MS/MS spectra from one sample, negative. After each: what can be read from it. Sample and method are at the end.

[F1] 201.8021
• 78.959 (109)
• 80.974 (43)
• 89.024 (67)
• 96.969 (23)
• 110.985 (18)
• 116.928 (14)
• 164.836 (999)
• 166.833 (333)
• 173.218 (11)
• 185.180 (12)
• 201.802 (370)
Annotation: Likely inorganic or metal-containing ion. Estimated probability 0.80. Eluted at 91 s. Collision energy 35.

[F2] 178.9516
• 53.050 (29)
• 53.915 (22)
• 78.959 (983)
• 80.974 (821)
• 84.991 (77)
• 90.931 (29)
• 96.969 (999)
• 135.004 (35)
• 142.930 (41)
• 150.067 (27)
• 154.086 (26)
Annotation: Likely inorganic or metal-containing ion. Estimated probability 0.80. Eluted at 89 s. Collision energy 35.

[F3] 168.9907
• 78.959 (999) (O3P-)
• 96.969 (691) (H2O4P-)
• 149.965 (10)
• 149.974 (13)
• 149.984 (25)
• 149.994 (13)
• 150.003 (15)
Annotation: [M-H]- of C3H7O6P; best candidate, uncertain: Glyceraldehyde 3-phosphate, O=CC(O)COP(=O)(O)O. Estimated probability 0.65. Eluted at 90 s. Collision energy 35.
Structure candidates for C3H7O6P [M-H]-, most likely first: Glyceraldehyde 3-phosphate, O=CC(O)COP(=O)(O)O 0.65; not listed 0.35

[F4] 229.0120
• 71.014 (24)
• 78.959 (999) (O3P-)
• 96.969 (914) (H2O4P-)
• 116.928 (13)
• 138.980 (81) (C2H4O5P-)
• 157.012 (14)
• 220.800 (11)
Annotation: [M-H]- of C5H11O8P; best candidate, uncertain: Ribose-5-phosphate, O=CC(O)C(O)C(O)COP(=O)(O)O. Estimated probability 0.59. Eluted at 91 s. Collision energy 35.
Structure candidates for C5H11O8P [M-H]-, most likely first: Ribose-5-phosphate, O=CC(O)C(O)C(O)COP(=O)(O)O 0.59; Ribose 5-phosphate, O=P(O)(O)OCC1OC(O)C(O)C1O 0.08; not listed 0.33

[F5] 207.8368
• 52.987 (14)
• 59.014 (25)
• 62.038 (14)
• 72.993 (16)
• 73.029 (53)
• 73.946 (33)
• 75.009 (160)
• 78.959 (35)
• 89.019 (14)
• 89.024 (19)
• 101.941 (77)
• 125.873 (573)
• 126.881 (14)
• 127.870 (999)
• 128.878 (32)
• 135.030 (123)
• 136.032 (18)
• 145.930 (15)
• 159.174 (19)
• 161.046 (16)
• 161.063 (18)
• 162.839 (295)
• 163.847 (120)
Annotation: Likely inorganic or metal-containing ion. Estimated probability 0.80. Eluted at 92 s. Collision energy 35.

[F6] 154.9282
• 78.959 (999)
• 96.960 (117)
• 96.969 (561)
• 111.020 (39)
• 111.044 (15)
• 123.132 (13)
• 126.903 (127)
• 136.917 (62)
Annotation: Likely inorganic or metal-containing ion. Estimated probability 0.80. Eluted at 91 s. Collision energy 35.

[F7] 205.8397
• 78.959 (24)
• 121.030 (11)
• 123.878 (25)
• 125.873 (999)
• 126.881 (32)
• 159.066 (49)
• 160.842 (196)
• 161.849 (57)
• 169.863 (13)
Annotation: Likely inorganic or metal-containing ion. Estimated probability 0.80. Eluted at 92 s. Collision energy 35.

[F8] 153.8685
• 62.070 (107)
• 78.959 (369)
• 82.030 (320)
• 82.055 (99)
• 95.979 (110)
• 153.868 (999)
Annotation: Likely inorganic or metal-containing ion. This scan alone may not settle the call. Estimated probability 0.78. Eluted at 93 s. Collision energy 35.

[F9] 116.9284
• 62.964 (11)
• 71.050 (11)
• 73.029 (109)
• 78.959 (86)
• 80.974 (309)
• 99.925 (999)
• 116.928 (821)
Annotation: Likely inorganic or metal-containing ion. Estimated probability 0.80. Eluted at 90 s. Collision energy 35.

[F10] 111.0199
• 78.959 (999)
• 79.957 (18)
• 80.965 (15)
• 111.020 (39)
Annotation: Likely inorganic or metal-containing ion. Estimated probability 0.80. The spectrum may be mixed. Eluted at 93 s. Collision energy 35.

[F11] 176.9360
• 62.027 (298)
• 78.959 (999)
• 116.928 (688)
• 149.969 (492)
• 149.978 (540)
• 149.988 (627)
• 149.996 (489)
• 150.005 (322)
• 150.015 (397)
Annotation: Likely inorganic or metal-containing ion. Estimated probability 0.80. Eluted at 93 s. Collision energy 35.

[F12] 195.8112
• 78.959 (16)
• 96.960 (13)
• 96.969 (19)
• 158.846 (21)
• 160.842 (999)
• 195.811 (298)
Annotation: Likely inorganic or metal-containing ion. Estimated probability 0.80. Eluted at 93 s. Collision energy 35.

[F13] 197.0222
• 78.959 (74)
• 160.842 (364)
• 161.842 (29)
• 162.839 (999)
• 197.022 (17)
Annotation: Likely inorganic or metal-containing ion. Estimated probability 0.80. The spectrum may be mixed. Eluted at 93 s. Collision energy 35.

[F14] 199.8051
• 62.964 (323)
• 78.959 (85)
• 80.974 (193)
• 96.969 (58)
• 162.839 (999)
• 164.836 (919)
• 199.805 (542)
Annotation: Likely inorganic or metal-containing ion. Estimated probability 0.80. Eluted at 90 s. Collision energy 35.

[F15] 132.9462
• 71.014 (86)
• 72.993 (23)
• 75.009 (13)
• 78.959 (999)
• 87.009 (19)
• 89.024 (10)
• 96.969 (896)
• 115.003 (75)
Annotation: Likely inorganic or metal-containing ion. Estimated probability 0.80. Eluted at 90 s. Collision energy 35.

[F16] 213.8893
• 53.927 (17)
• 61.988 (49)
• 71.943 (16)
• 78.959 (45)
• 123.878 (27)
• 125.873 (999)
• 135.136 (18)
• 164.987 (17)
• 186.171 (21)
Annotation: Likely inorganic or metal-containing ion. Estimated probability 0.80. Eluted at 91 s. Collision energy 35.

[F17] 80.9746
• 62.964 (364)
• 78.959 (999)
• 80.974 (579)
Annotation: Composition H2O3P-; not identified further. Possibly formed in the source. Eluted at 90 s. Collision energy 35.

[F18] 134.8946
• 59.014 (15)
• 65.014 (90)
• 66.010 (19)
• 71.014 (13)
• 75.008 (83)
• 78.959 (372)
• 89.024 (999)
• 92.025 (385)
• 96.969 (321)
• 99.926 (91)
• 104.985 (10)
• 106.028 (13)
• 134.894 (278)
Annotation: Likely inorganic or metal-containing ion. This scan alone may not settle the call. Estimated probability 0.78. The spectrum may be mixed. Eluted at 92 s. Collision energy 35.

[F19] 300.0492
• 78.959 (999) (O3P-)
• 96.969 (724) (H2O4P-)
• 134.895 (21)
• 136.892 (19)
• 138.970 (11)
• 138.980 (42) (C2H4O5P-)
• 162.839 (11)
• 198.992 (10)
• 199.001 (43) (C4H8O7P-)
• 300.049 (77) (precursor)
Annotation: [M-H]- of C8H16NO9P; best candidate, uncertain: N-Acetyl-D-Glucosamine 6-Phosphate, CC(=O)NC1C(O)OC(COP(=O)(O)O)C(O)C1O. Likely class: Organooxygen compounds. Estimated probability 0.61. Eluted at 92 s. Collision energy 35.
Structure candidates for C8H16NO9P [M-H]-, most likely first: N-Acetyl-D-Glucosamine 6-Phosphate, CC(=O)NC1C(O)OC(COP(=O)(O)O)C(O)C1O 0.61; CC(=O)NC(C=O)C(O)C(O)C(O)COP(=O)(O)O 0.07; not listed 0.32

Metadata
Source: Homo sapiens
Mass spectrometer: Thermo Fusion Tribrid Orbitrap
Study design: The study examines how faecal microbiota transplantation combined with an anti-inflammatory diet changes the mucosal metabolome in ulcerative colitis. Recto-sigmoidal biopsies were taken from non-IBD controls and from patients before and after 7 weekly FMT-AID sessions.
Run details: material: colon biopsy; clinical group: ulcerative colitis; treatment: before FMT-AID; chromatography: Reversed phase; ACQUITY UPLC CSH C18 (100 x 1 mm, 1.7 um); sample source: Biopsy
Project: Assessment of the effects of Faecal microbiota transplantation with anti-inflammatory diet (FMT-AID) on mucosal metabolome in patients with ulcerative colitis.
